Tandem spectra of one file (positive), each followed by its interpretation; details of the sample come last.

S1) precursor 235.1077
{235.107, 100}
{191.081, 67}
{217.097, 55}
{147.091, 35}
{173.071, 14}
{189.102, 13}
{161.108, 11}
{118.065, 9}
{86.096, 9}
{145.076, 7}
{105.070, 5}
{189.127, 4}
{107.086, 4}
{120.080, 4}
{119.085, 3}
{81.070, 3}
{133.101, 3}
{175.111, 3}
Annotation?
[M+H]+ of C12H14N2O3; best candidate, uncertain: 4-(2-hydroxyethyl)-6,7-dimethyl-1H-quinoxaline-2,3-dione, Cc1cc2[nH]c(=O)c(=O)n(CCO)c2cc1C. It comes off at 4.3 min.
Chance of each structure for C12H14N2O3 [M+H]+: 4-(2-hydroxyethyl)-6,7-dimethyl-1H-quinoxaline-2,3-dione, Cc1cc2[nH]c(=O)c(=O)n(CCO)c2cc1C (57%); something else (43%)
Assigned peaks: m/z 81.070 C6H9+ loss of C6H6N2O3; m/z 105.070 C8H9+ loss of C4H6N2O3; m/z 107.086 C8H11+ loss of C4H4N2O3; m/z 118.065 C8H8N+ loss of C4H7NO3; m/z 119.085 C9H11+ loss of C3H4N2O3; m/z 120.080 C8H10N+ loss of C4H5NO3; m/z 133.101 C10H13+ loss of C2H2N2O3; m/z 145.076 C9H9N2+ loss of C3H6O3; m/z 147.091 C9H11N2+ loss of C3H4O3; m/z 161.108 C10H13N2+ loss of C2H2O3; m/z 173.071 C10H9N2O+ loss of C2H6O2; m/z 189.102 C11H13N2O+ loss of CH2O2; m/z 191.081 C10H11N2O2+ loss of C2H4O; m/z 217.097 C12H13N2O2+ loss of H2O; m/z 235.107 C12H15N2O3+ precursor

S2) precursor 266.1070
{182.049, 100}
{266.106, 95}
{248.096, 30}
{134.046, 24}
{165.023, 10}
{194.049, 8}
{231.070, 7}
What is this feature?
Likely CSc1nc(NCC=C(C)CO)c2[nH]cnc2n1 (C11H15N5OS, [M+H]+). Likely class: Imidazopyrimidines. It comes off at 4.3 min.
Chance of each structure for C11H15N5OS [M+H]+: CSc1nc(NCC=C(C)CO)c2[nH]cnc2n1 (79%); something else (21%)
Assigned peaks: m/z 134.046 C5H4N5+ loss of C6H12OS; m/z 165.023 C6H5N4S+ from *c1nc(SC)nc2nc[nH]c12; m/z 182.049 C6H8N5S+ from *Nc1nc(SC)nc2nc[nH]c12; m/z 194.049 C7H8N5S+ from *CNc1nc(SC)nc2nc[nH]c12; m/z 231.070 C11H11N4S+ loss of H2O + NH3; m/z 248.096 C11H14N5S+ loss of H2O; m/z 266.106 C11H16N5OS+ precursor

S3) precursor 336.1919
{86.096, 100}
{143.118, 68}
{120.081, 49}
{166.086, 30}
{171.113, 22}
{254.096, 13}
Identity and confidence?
[M+H]+ of C17H25N3O4; a weak lead is Gly-Leu-Phe, CC(C)CC(NC(=O)CN)C(=O)NC(Cc1ccccc1)C(=O)O or something close to it. It comes off at 4.3 min.
Chance of each structure for C17H25N3O4 [M+H]+: Gly-Ile-Phe, CCC(C)C(NC(=O)CN)C(=O)NC(Cc1ccccc1)C(=O)O (22%); Gly-Leu-Phe, CC(C)CC(NC(=O)CN)C(=O)NC(Cc1ccccc1)C(=O)O (19%); something else (59%)
Assigned peaks: m/z 86.096 C5H12N+; m/z 120.081 C8H10N+; m/z 143.118 C7H15N2O+ loss of C10H11NO3; m/z 166.086 C9H12NO2+ loss of C8H14N2O2; m/z 171.113 C8H15N2O2+ loss of C9H11NO2

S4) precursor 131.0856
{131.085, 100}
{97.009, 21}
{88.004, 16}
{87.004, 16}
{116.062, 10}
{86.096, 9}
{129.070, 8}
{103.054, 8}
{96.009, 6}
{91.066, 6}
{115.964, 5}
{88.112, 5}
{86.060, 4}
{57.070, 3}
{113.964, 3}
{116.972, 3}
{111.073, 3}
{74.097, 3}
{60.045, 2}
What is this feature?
Neutral losses: C2H4 to 103.054. By mass alone: 129.070 C10H9+, 103.054 C8H7+. It comes off at 4.3 min.

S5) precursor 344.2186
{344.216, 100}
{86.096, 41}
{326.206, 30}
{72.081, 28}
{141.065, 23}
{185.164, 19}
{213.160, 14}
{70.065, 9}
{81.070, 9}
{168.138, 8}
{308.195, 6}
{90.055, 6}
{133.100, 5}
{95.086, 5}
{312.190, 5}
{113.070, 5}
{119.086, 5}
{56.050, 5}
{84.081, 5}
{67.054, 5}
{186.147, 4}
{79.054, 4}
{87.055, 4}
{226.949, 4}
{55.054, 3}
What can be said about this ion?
Ion C16H30N3O5+, likely [M+H]+ of C16H29N3O5; structure open. It comes off at 4.3 min.
Assigned peaks: m/z 55.054 C4H7+; m/z 56.050 C3H6N+; m/z 67.054 C5H7+; m/z 70.065 C4H8N+; m/z 72.081 C4H10N+; m/z 79.054 C6H7+; m/z 81.070 C6H9+; m/z 84.081 C5H10N+; m/z 86.096 C5H12N+; m/z 87.055 C3H7N2O+; m/z 90.055 C3H8NO2+; m/z 95.086 C7H11+; m/z 113.070 C5H9N2O+; m/z 119.086 C9H11+; m/z 133.100 C10H13+; m/z 141.065 C6H9N2O2+; m/z 168.138 C10H18NO+ loss of C6H12N2O4; m/z 185.164 C10H21N2O+ loss of C6H9NO4; m/z 213.160 C11H21N2O2+ loss of C5H9NO3; m/z 312.190 C15H26N3O4+ loss of CH4O; m/z 326.206 C16H28N3O4+ loss of H2O; m/z 344.216 C16H30N3O5+ precursor

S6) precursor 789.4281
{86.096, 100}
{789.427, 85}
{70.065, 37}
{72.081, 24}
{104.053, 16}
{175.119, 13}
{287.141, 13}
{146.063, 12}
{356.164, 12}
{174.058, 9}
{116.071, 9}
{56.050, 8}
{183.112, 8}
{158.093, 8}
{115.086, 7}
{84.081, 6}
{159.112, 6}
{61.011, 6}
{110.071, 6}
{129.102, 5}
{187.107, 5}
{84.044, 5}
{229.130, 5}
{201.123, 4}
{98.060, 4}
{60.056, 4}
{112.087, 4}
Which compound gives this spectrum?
Tentative composition C33H61N10O10S+. It comes off at 4.3 min.
Assigned peaks: m/z 56.050 C3H6N+; m/z 61.011 C2H5S+; m/z 70.065 C4H8N+; m/z 72.081 C4H10N+; m/z 84.044 C4H6NO+; m/z 84.081 C5H10N+; m/z 86.096 C5H12N+; m/z 98.060 C5H8NO+; m/z 104.053 C4H10NS+; m/z 110.071 C5H8N3+; m/z 112.087 C5H10N3+; m/z 115.086 C5H11N2O+; m/z 116.071 C5H10NO2+; m/z 129.102 C6H13N2O+; m/z 146.063 C6H12NOS+; m/z 158.093 C6H12N3O2+; m/z 174.058 C7H12NO2S+; m/z 175.119 C6H15N4O2+; m/z 187.107 C8H15N2O3+; m/z 201.123 C9H17N2O3+; m/z 789.427 C33H61N10O10S+ precursor

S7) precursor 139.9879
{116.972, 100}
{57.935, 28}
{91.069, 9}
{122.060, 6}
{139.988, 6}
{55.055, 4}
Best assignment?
Likely inorganic or metal-containing ion. It comes off at 4.3 min.

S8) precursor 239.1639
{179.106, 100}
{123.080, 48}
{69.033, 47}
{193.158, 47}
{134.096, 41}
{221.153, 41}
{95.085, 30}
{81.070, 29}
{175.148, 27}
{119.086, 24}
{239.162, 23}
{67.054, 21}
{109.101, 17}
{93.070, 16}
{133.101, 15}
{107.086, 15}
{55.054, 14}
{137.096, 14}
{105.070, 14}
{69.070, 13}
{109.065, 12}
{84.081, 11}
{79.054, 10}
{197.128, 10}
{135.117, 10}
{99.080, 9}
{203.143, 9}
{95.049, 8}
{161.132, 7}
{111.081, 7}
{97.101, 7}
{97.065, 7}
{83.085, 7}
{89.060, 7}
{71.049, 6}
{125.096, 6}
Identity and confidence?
Neutral losses: H2O to 221.153, CH2O2 to 193.158, CH2O2 + H2O to 175.148. By mass alone: 161.132 C12H17+, 137.096 C9H13O+, 135.117 C10H15+, 133.101 C10H13+, 125.096 C8H13O+, 123.080 C8H11O+, 119.086 C9H11+, 111.081 C7H11O+, 109.101 C8H13+, 109.065 C7H9O+, 107.086 C8H11+, 105.070 C8H9+, 99.080 C6H11O+, 97.101 C7H13+, 97.065 C6H9O+, 95.085 C7H11+, 95.049 C6H7O+, 93.070 C7H9+, 89.060 C4H9O2+, 83.085 C6H11+, 81.070 C6H9+, 79.054 C6H7+, 71.049 C4H7O+, 69.070 C5H9+, 69.033 C4H5O+, 67.054 C5H7+, 55.054 C4H7+. It comes off at 4.3 min.

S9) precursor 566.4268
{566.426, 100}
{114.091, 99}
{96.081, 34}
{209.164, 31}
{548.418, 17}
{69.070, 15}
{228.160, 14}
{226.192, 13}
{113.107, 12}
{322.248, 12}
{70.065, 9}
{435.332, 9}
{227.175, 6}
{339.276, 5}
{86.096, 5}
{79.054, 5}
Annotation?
Tentative composition C30H56N5O5+. Likely class: Lactams. It comes off at 4.3 min.
Chance of each structure for C30H55N5O5 [M+H]+: O=C1CCCCCNC(=O)CCCCCNC(=O)CCCCCNC(=O)CCCCCNC(=O)CCCCCN1 (48%); something else (52%)
Assigned peaks: m/z 69.070 C5H9+; m/z 70.065 C4H8N+; m/z 79.054 C6H7+; m/z 86.096 C5H12N+; m/z 96.081 C6H10N+; m/z 113.107 C6H13N2+; m/z 114.091 C6H12NO+; m/z 209.164 C12H21N2O+; m/z 227.175 C12H23N2O2+; m/z 228.160 C12H22NO3+; m/z 322.248 C18H32N3O2+; m/z 339.276 C18H35N4O2+; m/z 435.332 C24H43N4O3+ loss of C6H13NO2; m/z 548.418 C30H54N5O4+ loss of H2O; m/z 566.426 C30H56N5O5+ precursor

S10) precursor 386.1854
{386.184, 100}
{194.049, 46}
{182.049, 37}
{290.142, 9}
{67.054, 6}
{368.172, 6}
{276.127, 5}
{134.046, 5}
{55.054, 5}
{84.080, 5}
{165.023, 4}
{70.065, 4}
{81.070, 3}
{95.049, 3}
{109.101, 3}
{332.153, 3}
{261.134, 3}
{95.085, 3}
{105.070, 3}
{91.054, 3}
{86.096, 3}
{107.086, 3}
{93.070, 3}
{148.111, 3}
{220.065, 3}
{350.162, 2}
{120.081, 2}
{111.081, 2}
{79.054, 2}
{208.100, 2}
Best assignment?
By mass alone: 148.111 C10H14N+, 134.046 C5H4N5+, 120.081 C8H10N+, 109.101 C8H13+, 107.086 C8H11+, 105.070 C8H9+, 95.085 C7H11+, 95.049 C6H7O+, 93.070 C7H9+, 91.054 C7H7+, 86.096 C5H12N+, 84.080 C5H10N+, 81.070 C6H9+, 70.065 C4H8N+, 67.054 C5H7+, 55.054 C4H7+. Tentative formulas, best first: C16H28N5O4S+ (95% of fragment height). It comes off at 4.4 min.

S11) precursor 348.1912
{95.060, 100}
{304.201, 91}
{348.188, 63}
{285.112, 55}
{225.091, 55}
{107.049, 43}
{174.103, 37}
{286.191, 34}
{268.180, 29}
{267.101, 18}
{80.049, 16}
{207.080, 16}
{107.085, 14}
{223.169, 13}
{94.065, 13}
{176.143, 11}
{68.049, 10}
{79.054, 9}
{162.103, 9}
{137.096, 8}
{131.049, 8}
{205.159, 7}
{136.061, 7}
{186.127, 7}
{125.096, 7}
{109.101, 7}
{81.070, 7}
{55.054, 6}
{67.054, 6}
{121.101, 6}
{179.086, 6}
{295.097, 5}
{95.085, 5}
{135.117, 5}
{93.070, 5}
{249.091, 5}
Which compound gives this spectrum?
Neutral losses: CO2 to 304.201. Tentative formulas, best first: C18H26N3O4+ (93% of fragment height). The first would be C18H25N3O4 as [M+H]+. Under C18H26N3O4+: fragments: 304.201 C17H26N3O2+, 286.191 C17H24N3O+, 268.180 C17H22N3+, 225.091 C15H13O2+, 223.169 C14H23O2+, 207.080 C15H11O+, 205.159 C14H21O+, 186.127 C13H16N+, 179.086 C14H11+, 176.143 C12H18N+, 174.103 C10H12N3+, 162.103 C9H12N3+, 137.096 C9H13O+, 135.117 C10H15+, 131.049 C9H7O+, 125.096 C8H13O+, 121.101 C9H13+, 109.101 C8H13+, 107.085 C8H11+, 107.049 C7H7O+, 95.085 C7H11+, 95.060 C5H7N2+, 94.065 C6H8N+, 93.070 C7H9+, 81.070 C6H9+, 80.049 C5H6N+, 79.054 C6H7+, 68.049 C4H6N+, 67.054 C5H7+, 55.054 C4H7+. It comes off at 4.4 min.

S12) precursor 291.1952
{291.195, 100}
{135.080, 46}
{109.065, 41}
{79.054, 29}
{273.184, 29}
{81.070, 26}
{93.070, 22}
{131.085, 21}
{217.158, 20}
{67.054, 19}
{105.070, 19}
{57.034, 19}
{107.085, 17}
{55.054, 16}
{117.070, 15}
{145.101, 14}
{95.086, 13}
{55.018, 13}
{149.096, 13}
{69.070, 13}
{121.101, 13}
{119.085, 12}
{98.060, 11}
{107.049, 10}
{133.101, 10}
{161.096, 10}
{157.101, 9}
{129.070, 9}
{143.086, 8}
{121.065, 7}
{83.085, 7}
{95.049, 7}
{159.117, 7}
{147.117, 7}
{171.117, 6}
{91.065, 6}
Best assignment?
Neutral losses: H2O to 273.184. By mass alone: 171.117 C13H15+, 159.117 C12H15+, 157.101 C12H13+, 149.096 C10H13O+, 147.117 C11H15+, 145.101 C11H13+, 143.086 C11H11+, 135.080 C9H11O+, 133.101 C10H13+, 131.085 C10H11+, 129.070 C10H9+, 121.101 C9H13+, 121.065 C8H9O+, 119.085 C9H11+, 117.070 C9H9+, 109.065 C7H9O+, 107.085 C8H11+, 107.049 C7H7O+, 105.070 C8H9+, 98.060 C5H8NO+, 95.086 C7H11+, 95.049 C6H7O+, 93.070 C7H9+, 83.085 C6H11+, 81.070 C6H9+, 79.054 C6H7+, 69.070 C5H9+, 67.054 C5H7+, 57.034 C3H5O+, 55.054 C4H7+, 55.018 C3H3O+. It comes off at 4.4 min.

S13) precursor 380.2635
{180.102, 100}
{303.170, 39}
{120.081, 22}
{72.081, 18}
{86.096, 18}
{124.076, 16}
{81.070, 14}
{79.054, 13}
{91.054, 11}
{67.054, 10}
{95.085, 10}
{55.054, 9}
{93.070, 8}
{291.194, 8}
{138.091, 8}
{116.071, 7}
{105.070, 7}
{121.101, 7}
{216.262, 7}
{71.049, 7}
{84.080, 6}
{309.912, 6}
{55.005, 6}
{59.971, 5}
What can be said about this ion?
Tentative composition C18H38NO7+. This scan alone may not settle the call. It comes off at 4.4 min.
Assigned peaks: m/z 55.054 C4H7+; m/z 67.054 C5H7+; m/z 71.049 C4H7O+; m/z 79.054 C6H7+; m/z 81.070 C6H9+; m/z 91.054 C7H7+; m/z 93.070 C7H9+; m/z 95.085 C7H11+; m/z 105.070 C8H9+; m/z 121.101 C9H13+; m/z 180.102 C10H14NO2+; m/z 291.194 C18H27O3+ loss of H11NO4

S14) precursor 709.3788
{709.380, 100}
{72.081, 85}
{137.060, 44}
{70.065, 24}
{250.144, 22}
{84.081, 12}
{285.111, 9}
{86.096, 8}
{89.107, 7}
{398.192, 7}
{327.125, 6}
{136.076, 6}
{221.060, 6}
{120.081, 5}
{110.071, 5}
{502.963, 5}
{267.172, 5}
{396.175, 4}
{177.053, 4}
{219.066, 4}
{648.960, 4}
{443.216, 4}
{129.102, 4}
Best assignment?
By mass alone: 136.076 C8H10NO+, 120.081 C8H10N+, 110.071 C5H8N3+, 89.107 C4H13N2+, 86.096 C5H12N+, 84.081 C5H10N+, 72.081 C4H10N+, 70.065 C4H8N+. It comes off at 4.4 min.

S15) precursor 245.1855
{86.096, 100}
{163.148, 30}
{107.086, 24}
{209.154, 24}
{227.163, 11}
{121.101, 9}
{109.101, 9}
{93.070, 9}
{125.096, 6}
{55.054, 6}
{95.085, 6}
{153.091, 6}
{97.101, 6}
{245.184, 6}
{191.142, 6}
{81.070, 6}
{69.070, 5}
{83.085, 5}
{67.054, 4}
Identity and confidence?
[M+H]+ of C12H24N2O3; a weak lead is H-Leu-Ile-OH, CCC(C)C(NC(=O)C(N)CC(C)C)C(=O)O or something close to it. Likely class: Carboxylic acids and derivatives. It comes off at 4.4 min.
Assigned peaks: m/z 55.054 C4H7+ loss of C8H18N2O3; m/z 67.054 C5H7+ loss of C7H18N2O3; m/z 69.070 C5H9+ loss of C7H16N2O3; m/z 81.070 C6H9+ loss of C6H16N2O3; m/z 83.085 C6H11+ loss of C6H14N2O3; m/z 86.096 C5H12N+ loss of C7H13NO3; m/z 93.070 C7H9+ loss of C5H16N2O3; m/z 95.085 C7H11+ loss of C5H14N2O3; m/z 97.101 C7H13+ loss of C5H12N2O3; m/z 107.086 C8H11+ loss of C4H14N2O3; m/z 109.101 C8H13+ loss of C4H12N2O3; m/z 121.101 C9H13+ loss of C3H12N2O3; m/z 125.096 C8H13O+ loss of C4H12N2O2; m/z 153.091 C9H13O2+ loss of C3H12N2O; m/z 245.184 C12H25N2O3+ precursor

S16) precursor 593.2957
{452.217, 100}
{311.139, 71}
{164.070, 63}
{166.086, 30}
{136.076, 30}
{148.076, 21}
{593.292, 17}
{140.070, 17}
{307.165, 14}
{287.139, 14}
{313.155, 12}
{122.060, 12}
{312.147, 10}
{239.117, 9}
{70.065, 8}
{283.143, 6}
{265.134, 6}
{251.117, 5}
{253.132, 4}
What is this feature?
Ion C32H41N4O7+, likely [M+H]+ of C32H40N4O7; structure open. Likely class: Tetrapyrroles and derivatives. It comes off at 4.4 min.
Assigned peaks: m/z 70.065 C4H8N+; m/z 122.060 C7H8NO+; m/z 136.076 C8H10NO+; m/z 140.070 C7H10NO2+; m/z 148.076 C9H10NO+; m/z 164.070 C9H10NO2+; m/z 166.086 C9H12NO2+; m/z 239.117 C15H15N2O+; m/z 251.117 C16H15N2O+; m/z 253.132 C16H17N2O+; m/z 265.134 C17H17N2O+; m/z 283.143 C17H19N2O2+; m/z 287.139 C16H19N2O3+; m/z 307.165 C16H23N2O4+; m/z 311.139 C18H19N2O3+; m/z 312.147 C18H20N2O3+•; m/z 313.155 C18H21N2O3+; m/z 452.217 C25H30N3O5+ loss of C7H11NO2; m/z 593.292 C32H41N4O7+ precursor

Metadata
Organism or sample type: Mus musculus
Mass spectrometer: Q Exactive
Material: cecum
Extract: 70% methanol
Study: BAAT knockout mouse metabolome
MassIVE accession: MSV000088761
